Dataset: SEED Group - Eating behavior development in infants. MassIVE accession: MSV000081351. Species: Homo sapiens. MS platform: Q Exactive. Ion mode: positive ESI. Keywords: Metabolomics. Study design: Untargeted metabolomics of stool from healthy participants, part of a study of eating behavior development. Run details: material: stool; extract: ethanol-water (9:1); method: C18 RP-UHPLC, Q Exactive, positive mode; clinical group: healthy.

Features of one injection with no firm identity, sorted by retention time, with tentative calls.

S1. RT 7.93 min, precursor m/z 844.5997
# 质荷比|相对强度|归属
57.0703|7|C4H9+
67.0546|8|C5H7+
81.0700|8|C6H9+
87.0441|10|C4H7O2+
89.0597|24|C4H9O2+
133.0858|11|
143.1067|11|C8H15O2+
171.1380|100|C10H19O2+
199.1692|91|C12H23O2+
227.2006|11|C14H27O2+
Call: Tentatively CCCCCCCCCC(=O)OCCOCCOCCOCCOCCOCCOCCOCCOCCOCCOCCOCCOC(=O)CCCCCCC or a related isomer (C42H82O15, [M+NH4]+). Confidence 0.52.
Chance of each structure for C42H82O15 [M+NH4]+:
  CCCCCCCCCC(=O)OCCOCCOCCOCCOCCOCCOCCOCCOCCOCCOCCOCCOC(=O)CCCCCCC: 0.31
  CCCCCCCCCC(=O)OCCOCCOCCOCCOCCOCCOCCOCCOCCOCCOCCOCCOC(=O)C(CC)CCCC: 0.15
  CCCCCCCCCCCC(=O)OCCOCCOCCOCCOCCOCCOCCOCCOCCOCCOCCOCCOC(=O)CCCCC: 0.06
  none of these: 0.48

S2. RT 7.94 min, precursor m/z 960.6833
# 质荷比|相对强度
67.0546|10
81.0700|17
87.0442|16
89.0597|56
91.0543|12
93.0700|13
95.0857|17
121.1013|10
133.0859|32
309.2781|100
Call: By mass alone: 95.0857 C7H11+, 93.0700 C7H9+, 91.0543 C7H7+, 89.0597 C4H9O2+, 87.0442 C4H7O2+, 81.0700 C6H9+, 67.0546 C5H7+. No formula scored well. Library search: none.

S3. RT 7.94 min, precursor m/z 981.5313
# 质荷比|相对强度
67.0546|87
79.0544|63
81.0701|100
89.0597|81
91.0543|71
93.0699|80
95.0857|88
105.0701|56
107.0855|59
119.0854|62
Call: By mass alone: 119.0854 C9H11+, 107.0855 C8H11+, 105.0701 C8H9+, 95.0857 C7H11+, 93.0699 C7H9+, 91.0543 C7H7+, 89.0597 C4H9O2+, 81.0701 C6H9+, 79.0544 C6H7+, 67.0546 C5H7+. No formula scored well. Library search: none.

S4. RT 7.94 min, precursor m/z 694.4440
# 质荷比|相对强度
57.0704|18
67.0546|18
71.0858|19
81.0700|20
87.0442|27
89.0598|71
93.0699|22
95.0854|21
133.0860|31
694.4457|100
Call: Formula candidates: C38H65NO8P+, score 0.57. Top candidate: [M+H]+ of C38H64NO8P. Assuming C38H65NO8P+: assigned ions: 95.0854 C7H11+, 93.0699 C7H9+, 87.0442 C4H7O2+, 81.0700 C6H9+, 71.0858 C5H11+, 67.0546 C5H7+, 57.0704 C4H9+. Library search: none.

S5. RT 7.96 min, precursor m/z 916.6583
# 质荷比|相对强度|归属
67.0546|12|C5H7+
81.0701|11|C6H9+
87.0442|20|C4H7O2+
89.0598|65|C4H9O2+
91.0544|10|C7H7+
93.0700|11|C7H9+
95.0856|11|C7H11+
131.0855|9|C10H11+
133.0860|34|
309.2781|100|C20H37O2+
Call: [M+NH4]+ of C46H90O16; probably CCCCCCCCC=CCCCCCCCC(=O)OCCOCCOCCOCCOCCOCCOCCOCCOCCOCCOCCOCCOCCOCCO or a near isomer. Confidence 0.72.
Chance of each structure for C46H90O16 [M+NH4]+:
  CCCCCCCCC=CCCCCCCCC(=O)OCCOCCOCCOCCOCCOCCOCCOCCOCCOCCOCCOCCOCCOCCO: 0.72
  none of these: 0.28

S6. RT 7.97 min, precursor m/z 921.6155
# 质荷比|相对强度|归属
67.0546|39|C5H7+
79.0545|29|C6H7+
81.0700|38|C6H9+
87.0441|66|C4H7O2+
89.0598|100|C4H9O2+
91.0542|38|C7H7+
93.0700|37|C7H9+
105.0697|29|C8H9+
131.0853|32|C10H11+
133.0859|57|
Call: Tentatively CCCCCCCCC=CCCCCCCCC(=O)OCCOCCOCCOCCOCCOCCOCCOCCOCCOCCOCCOCCOCCOCCO or a related isomer (C46H90O16, [M+Na]+). This ion alone may not settle the call. Confidence 0.66.

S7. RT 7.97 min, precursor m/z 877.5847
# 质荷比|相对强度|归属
67.0546|25|C5H7+
71.0857|25|C5H11+
81.0701|31|C6H9+
87.0441|38|C4H7O2+
89.0598|100|C4H9O2+
91.0543|26|C7H7+
93.0700|25|C7H9+
95.0856|27|C7H11+
133.0860|56|
877.5867|86|C44H86NaO15+ (precursor)
Call: Best ion formula, uncertain: C44H86NaO15+. This ion alone may not settle the call. Confidence 0.62.

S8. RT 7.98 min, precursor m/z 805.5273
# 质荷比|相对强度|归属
67.0546|42|C5H7+
81.0700|63|C6H9+
87.0441|45|C4H7O2+
89.0597|100|C4H9O2+
93.0699|46|C7H9+
95.0855|78|C7H11+
121.1013|50|
133.0861|46|
133.1013|41|
367.3364|52|C27H43+
Call: Tentatively CCCCCCCCCCCC(=O)OCCOCCOCCOCCOCCOCCOCCOCCOCCOCCOCCOC(=O)CCCCC or a related isomer (C40H78O14, [M+Na]+). This ion alone may not settle the call. Confidence 0.51.

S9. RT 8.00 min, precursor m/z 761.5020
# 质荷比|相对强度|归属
71.0858|7|C5H11+
73.0285|5|C3H5O2+
81.0700|7|C6H9+
87.0441|14|C4H7O2+
89.0597|25|C4H9O2+
91.0541|5|C7H7+
93.0697|6|C7H9+
95.0856|6|C7H11+
133.0860|12|
761.5025|100|C38H74NaO13+ (precursor)
Call: Tentatively CCCCCCCCCCCC(=O)OCCOCCOCCOCCOCCOCCOCCOCCOCCOCCOC(=O)CCCCC or a related isomer (C38H74O13, [M+Na]+). This ion alone may not settle the call. Confidence 0.55.

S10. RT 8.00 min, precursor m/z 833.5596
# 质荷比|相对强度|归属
67.0547|16|C5H7+
71.0858|21|C5H11+
81.0699|19|C6H9+
87.0442|30|C4H7O2+
89.0597|76|C4H9O2+
95.0855|13|C7H11+
105.0700|14|C8H9+
119.0856|13|C9H11+
133.0858|39|
833.5588|100|C42H82NaO14+ (precursor)
Call: Best ion formula, uncertain: C42H82NaO14+. This ion alone may not settle the call. Confidence 0.73.

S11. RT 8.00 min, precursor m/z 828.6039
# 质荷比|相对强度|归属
69.0702|4|
81.0700|4|C6H9+
83.0857|3|
87.0441|5|C4H7O2+
89.0597|33|C4H9O2+
95.0855|4|
133.0859|18|
177.1122|5|C8H17O4+
309.2781|100|C20H37O2+
310.2816|9|
Call: Tentatively CCCCCCCCC=CCCCCCCCC(=O)OCCOCCOCCOCCOCCOCCOCCOCCOCCOCCOCCOCCO or a related isomer (C42H82O14, [M+NH4]+). Confidence 0.69.
Chance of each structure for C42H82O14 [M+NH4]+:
  CCCCCCCCC=CCCCCCCCC(=O)OCCOCCOCCOCCOCCOCCOCCOCCOCCOCCOCCOCCO: 0.69
  none of these: 0.31

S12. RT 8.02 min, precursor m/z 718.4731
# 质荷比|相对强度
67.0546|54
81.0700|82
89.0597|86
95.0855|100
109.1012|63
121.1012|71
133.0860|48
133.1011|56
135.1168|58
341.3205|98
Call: Formula candidates: C37H68NO12+, score 0.63. Top candidate: [M+NH4]+ of C37H64O12. Assuming C37H68NO12+: fragment formulas: 341.3205 C25H41+, 135.1168 C10H15+, 109.1012 C8H13+, 95.0855 C7H11+, 89.0597 C4H9O2+, 81.0700 C6H9+, 67.0546 C5H7+. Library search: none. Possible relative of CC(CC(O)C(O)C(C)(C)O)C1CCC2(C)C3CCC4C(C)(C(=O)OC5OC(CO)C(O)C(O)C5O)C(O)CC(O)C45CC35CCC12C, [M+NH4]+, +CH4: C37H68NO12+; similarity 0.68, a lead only.

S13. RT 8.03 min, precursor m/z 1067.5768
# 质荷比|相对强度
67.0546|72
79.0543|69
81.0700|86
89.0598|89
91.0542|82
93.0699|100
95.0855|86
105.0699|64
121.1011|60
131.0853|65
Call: By mass alone: 131.0853 C10H11+, 105.0699 C8H9+, 95.0855 C7H11+, 93.0699 C7H9+, 91.0542 C7H7+, 89.0598 C4H9O2+, 81.0700 C6H9+, 79.0543 C6H7+, 67.0546 C5H7+. No formula scored well. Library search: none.

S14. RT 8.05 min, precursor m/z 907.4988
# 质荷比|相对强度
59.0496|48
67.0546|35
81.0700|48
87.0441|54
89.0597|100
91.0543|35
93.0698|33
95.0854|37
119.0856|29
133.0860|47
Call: By mass alone: 119.0856 C9H11+, 95.0854 C7H11+, 93.0698 C7H9+, 91.0543 C7H7+, 89.0597 C4H9O2+, 87.0441 C4H7O2+, 81.0700 C6H9+, 67.0546 C5H7+, 59.0496 C3H7O+. No formula scored well. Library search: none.

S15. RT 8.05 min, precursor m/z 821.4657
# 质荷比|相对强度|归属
67.0545|33|C5H7+
81.0700|44|C6H9+
87.0441|54|C4H7O2+
89.0597|100|C4H9O2+
91.0543|29|C7H7+
93.0698|35|C7H9+
95.0855|42|C7H11+
119.0855|30|C9H11+
121.1011|34|
133.0860|49|
Call: Ion C42H70NaO14+, likely [M+Na]+ of C42H70O14; structure open. This ion alone may not settle the call. Confidence 0.75.

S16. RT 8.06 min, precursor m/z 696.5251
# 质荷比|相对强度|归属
69.0701|3|
81.0700|3|
83.0856|3|
89.0597|19|C4H9O2+
95.0855|3|
133.0859|10|
177.1122|3|
309.2781|100|C20H37O2+
310.2814|8|
Call: Tentatively CCCCCCCCC=CCCCCCCCC(=O)OCCOCCOCCOCCOCCOCCOCCOCCOCCO or a related isomer (C36H70O11, [M+NH4]+). Class: Fatty Acyls. Confidence 0.65.
Chance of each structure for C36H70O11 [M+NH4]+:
  CCCCCCCCC=CCCCCCCCC(=O)OCCOCCOCCOCCOCCOCCOCCOCCOCCO: 0.65
  none of these: 0.35

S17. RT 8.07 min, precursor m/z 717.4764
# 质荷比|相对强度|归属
67.0546|19|C5H7+
81.0700|32|C6H9+
89.0597|27|C4H9O2+
93.0699|19|C7H9+
95.0856|35|C7H11+
109.1012|18|C8H13+
121.1013|24|
135.1169|18|C10H15+
341.3203|29|C25H41+
717.4745|100|C36H70NaO12+ (precursor)
Call: Tentatively CCCCCCCCCCCC(=O)OCCOCCOCCOCCOCCOCCOCCOCCOCCOC(=O)CCCCC or a related isomer (C36H70O12, [M+Na]+). This ion alone may not settle the call. Confidence 0.56.

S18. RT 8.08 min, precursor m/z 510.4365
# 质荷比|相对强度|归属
57.0704|22|C4H9+
59.0496|15|C3H7O+
71.0858|21|C5H11+
85.1014|17|C6H13+
89.0598|100|
133.0859|52|
142.9386|27|
227.2006|38|C14H27O2+
255.2319|31|C16H31O2+
283.1751|16|C12H27O7+
Call: Ion C27H60NO7+, likely [M+NH4]+ of C27H56O7; structure open. Class: Organooxygen compounds. This scan alone may not settle the call. Confidence 0.90.
Chance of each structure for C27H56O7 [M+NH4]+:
  CCCCCCCCCCCCCCCOCCOCCOCCOCCOCCOCCO: 0.41
  none of these: 0.59

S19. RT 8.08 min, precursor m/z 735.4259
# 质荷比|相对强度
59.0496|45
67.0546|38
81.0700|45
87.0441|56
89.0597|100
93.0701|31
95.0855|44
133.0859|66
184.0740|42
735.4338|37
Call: By mass alone: 95.0855 C7H11+, 93.0701 C7H9+, 89.0597 C4H9O2+, 87.0441 C4H7O2+, 81.0700 C6H9+, 67.0546 C5H7+, 59.0496 C3H7O+. No formula scored well. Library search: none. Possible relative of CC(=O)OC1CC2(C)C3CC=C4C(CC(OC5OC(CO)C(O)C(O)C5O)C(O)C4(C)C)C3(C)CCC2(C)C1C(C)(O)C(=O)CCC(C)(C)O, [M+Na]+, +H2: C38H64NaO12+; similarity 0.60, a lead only.

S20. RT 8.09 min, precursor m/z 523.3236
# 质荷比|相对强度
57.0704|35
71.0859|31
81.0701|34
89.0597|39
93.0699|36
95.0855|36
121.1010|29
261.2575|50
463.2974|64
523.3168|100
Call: By mass alone: 95.0855 C7H11+, 93.0699 C7H9+, 89.0597 C4H9O2+, 81.0701 C6H9+, 71.0859 C5H11+, 57.0704 C4H9+. No formula scored well. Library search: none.

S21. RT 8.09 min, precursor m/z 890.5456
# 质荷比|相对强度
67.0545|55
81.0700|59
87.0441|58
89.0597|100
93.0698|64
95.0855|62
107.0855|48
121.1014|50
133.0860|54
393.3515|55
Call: By mass alone: 107.0855 C8H11+, 95.0855 C7H11+, 93.0698 C7H9+, 89.0597 C4H9O2+, 87.0441 C4H7O2+, 81.0700 C6H9+, 67.0545 C5H7+. No formula scored well. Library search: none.

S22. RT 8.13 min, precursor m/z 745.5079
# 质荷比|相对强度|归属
57.0704|22|C4H9+
71.0859|28|C5H11+
81.0700|33|C6H9+
87.0442|41|C4H7O2+
89.0597|92|C4H9O2+
95.0855|21|C7H11+
121.1012|18|
133.0860|50|
177.1122|19|C8H17O4+
745.5087|100|C38H74NaO12+ (precursor)
Call: Best ion formula, uncertain: C38H74NaO12+. This ion alone may not settle the call. Confidence 0.69.

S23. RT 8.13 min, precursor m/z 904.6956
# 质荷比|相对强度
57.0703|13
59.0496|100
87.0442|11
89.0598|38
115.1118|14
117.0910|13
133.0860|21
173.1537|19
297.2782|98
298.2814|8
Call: By mass alone: 173.1537 C10H21O2+, 117.0910 C6H13O2+, 115.1118 C7H15O+, 89.0598 C4H9O2+, 87.0442 C4H7O2+, 59.0496 C3H7O+, 57.0703 C4H9+. No formula scored well. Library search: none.

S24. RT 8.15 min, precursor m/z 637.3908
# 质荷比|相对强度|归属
67.0545|27|C5H7+
81.0700|38|C6H9+
93.0699|23|C7H9+
95.0855|47|C7H11+
109.1012|25|C8H13+
121.1011|27|
457.3288|34|C27H46NaO4+
517.3495|40|C29H50NaO6+
577.3711|46|C31H54NaO8+ (C2H4O2 lost)
637.3923|100|C33H58NaO10+ (precursor)
Call: Best ion formula, uncertain: C33H58NaO10+. Confidence 0.52.

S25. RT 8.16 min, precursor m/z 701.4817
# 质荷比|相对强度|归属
59.0496|59|C3H7O+
71.0858|13|C5H11+
81.0701|13|C6H9+
87.0440|13|C4H7O2+
89.0597|40|C4H9O2+
95.0854|14|C7H11+
117.0911|11|C6H13O2+
131.0703|29|C6H11O3+
133.0858|18|
701.4819|100|C36H70NaO11+ (precursor)
Call: Tentatively CCCCCCCCC=CCCCCCCCC(=O)OCCOCCOCCOCCOCCOCCOCCOCCOCCO or a related isomer (C36H70O11, [M+Na]+). This ion alone may not settle the call. Confidence 0.51.

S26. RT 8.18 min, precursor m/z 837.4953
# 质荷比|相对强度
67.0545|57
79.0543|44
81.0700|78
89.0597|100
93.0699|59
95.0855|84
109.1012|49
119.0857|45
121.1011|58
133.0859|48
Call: By mass alone: 119.0857 C9H11+, 109.1012 C8H13+, 95.0855 C7H11+, 93.0699 C7H9+, 89.0597 C4H9O2+, 81.0700 C6H9+, 79.0543 C6H7+, 67.0545 C5H7+. No formula scored well. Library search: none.

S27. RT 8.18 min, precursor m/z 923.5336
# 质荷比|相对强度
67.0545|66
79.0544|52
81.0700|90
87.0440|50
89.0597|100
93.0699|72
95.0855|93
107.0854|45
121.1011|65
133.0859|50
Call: By mass alone: 107.0854 C8H11+, 95.0855 C7H11+, 93.0699 C7H9+, 89.0597 C4H9O2+, 87.0440 C4H7O2+, 81.0700 C6H9+, 79.0544 C6H7+, 67.0545 C5H7+. No formula scored well. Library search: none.

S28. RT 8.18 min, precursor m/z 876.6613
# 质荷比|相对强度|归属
57.0703|23|C4H9+
71.0858|22|C5H11+
73.0650|10|C4H9O+
85.1013|17|C6H13+
87.0441|22|C4H7O2+
89.0597|100|C4H9O2+
117.0909|9|C6H13O2+
133.0859|51|
177.1122|12|C8H17O4+
447.3464|7|C28H47O4+
Call: Tentatively CCCCCCCCCCCCCCCCOCCOCCOCCOCCOCCOCCOCCOCCOCCOCCOCCOCCOCCOCCO or a related isomer (C44H90O15, [M+NH4]+). Class: Organooxygen compounds. Confidence 0.57.
Chance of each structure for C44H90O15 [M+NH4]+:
  CCCCCCCCCCCCCCCCOCCOCCOCCOCCOCCOCCOCCOCCOCCOCCOCCOCCOCCOCCO: 0.57
  none of these: 0.43

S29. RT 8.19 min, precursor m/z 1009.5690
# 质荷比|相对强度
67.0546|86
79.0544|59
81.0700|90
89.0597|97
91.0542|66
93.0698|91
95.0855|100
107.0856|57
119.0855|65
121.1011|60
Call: By mass alone: 119.0855 C9H11+, 107.0856 C8H11+, 95.0855 C7H11+, 93.0698 C7H9+, 91.0542 C7H7+, 89.0597 C4H9O2+, 81.0700 C6H9+, 79.0544 C6H7+, 67.0546 C5H7+. No formula scored well. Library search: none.

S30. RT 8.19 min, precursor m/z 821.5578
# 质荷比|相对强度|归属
67.0545|30|C5H7+
71.0858|27|C5H11+
81.0699|42|C6H9+
87.0441|46|C4H7O2+
89.0597|100|C4H9O2+
91.0542|26|C7H7+
93.0700|41|C7H9+
95.0854|37|C7H11+
119.0857|26|C9H11+
133.0860|56|
Call: Ion C41H82NaO14+, likely [M+Na]+ of C41H82O14; structure open. This ion alone may not settle the call. Confidence 0.77.
